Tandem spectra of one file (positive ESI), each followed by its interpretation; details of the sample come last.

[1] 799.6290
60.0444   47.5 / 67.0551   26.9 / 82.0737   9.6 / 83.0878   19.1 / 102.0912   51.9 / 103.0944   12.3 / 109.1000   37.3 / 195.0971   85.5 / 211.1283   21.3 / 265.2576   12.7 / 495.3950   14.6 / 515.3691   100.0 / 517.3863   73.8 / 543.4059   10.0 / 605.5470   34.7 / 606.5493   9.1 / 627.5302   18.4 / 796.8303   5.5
Small ions: 67.0551 C5H7+, 60.0444 C2H6NO+. Eluted at 13.1 min.

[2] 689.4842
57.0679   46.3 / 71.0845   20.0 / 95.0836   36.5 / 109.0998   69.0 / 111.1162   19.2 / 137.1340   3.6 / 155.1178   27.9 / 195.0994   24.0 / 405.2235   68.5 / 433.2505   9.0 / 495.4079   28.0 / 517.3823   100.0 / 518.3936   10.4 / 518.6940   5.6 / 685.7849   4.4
Small ions: 111.1162 C8H15+, 71.0845 C5H11+. Eluted at 13.2 min.

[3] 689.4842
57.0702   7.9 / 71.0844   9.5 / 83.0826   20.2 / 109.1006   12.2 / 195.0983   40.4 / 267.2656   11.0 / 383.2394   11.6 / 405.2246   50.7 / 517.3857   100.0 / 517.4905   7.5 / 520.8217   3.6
Small ions: 109.1006 C8H13+, 71.0844 C5H11+, 57.0702 C4H9+. Eluted at 13.3 min.

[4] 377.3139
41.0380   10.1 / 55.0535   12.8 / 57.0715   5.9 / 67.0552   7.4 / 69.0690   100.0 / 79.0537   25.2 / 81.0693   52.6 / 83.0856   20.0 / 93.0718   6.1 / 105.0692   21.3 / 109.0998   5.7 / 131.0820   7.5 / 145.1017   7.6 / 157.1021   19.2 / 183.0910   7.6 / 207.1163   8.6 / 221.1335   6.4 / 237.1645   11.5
Small ions: 145.1017 C11H13+, 105.0692 C8H9+, 83.0856 C6H11+, 81.0693 C6H9+, 79.0537 C6H7+, 69.0690 C5H9+, 55.0535 C4H7+, 41.0380 C3H5+. Tentative formulas, best first: C23H41N2O2+ (67% of fragment height). Eluted at 12.5 min.

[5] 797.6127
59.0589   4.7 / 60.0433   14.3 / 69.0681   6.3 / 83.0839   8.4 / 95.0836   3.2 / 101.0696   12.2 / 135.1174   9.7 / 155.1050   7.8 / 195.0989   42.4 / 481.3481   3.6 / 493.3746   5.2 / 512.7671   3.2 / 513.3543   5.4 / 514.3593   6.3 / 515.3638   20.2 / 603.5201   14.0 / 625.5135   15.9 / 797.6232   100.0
Small ions: 135.1174 C10H15+, 60.0433 C2H6NO+. Eluted at 12.9 min.

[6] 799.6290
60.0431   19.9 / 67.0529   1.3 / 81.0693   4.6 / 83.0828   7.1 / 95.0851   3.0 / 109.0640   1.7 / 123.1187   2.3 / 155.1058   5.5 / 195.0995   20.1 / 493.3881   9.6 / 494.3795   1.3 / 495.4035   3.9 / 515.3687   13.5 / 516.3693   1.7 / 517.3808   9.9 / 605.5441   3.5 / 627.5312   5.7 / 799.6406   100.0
Small ions: 95.0851 C7H11+, 81.0693 C6H9+. Eluted at 13.2 min.

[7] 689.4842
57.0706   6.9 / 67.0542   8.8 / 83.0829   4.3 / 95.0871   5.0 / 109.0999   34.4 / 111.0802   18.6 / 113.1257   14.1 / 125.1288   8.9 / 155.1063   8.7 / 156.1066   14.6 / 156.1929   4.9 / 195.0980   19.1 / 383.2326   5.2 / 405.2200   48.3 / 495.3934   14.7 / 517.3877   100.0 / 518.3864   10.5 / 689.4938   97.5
Small ions: 67.0542 C5H7+, 57.0706 C4H9+. Eluted at 13.2 min.

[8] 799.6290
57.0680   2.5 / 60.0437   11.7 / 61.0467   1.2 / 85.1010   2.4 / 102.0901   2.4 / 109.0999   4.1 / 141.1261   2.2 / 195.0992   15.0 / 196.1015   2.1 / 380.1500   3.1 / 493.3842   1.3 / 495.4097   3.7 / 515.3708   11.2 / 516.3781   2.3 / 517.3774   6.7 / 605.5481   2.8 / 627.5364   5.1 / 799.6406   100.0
Small ions: 85.1010 C6H13+, 60.0437 C2H6NO+. Eluted at 13.2 min.

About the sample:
Sample origin: Penicillium atrosanguineum
Acquired on: 6545 Q-TOF LC/MS
Study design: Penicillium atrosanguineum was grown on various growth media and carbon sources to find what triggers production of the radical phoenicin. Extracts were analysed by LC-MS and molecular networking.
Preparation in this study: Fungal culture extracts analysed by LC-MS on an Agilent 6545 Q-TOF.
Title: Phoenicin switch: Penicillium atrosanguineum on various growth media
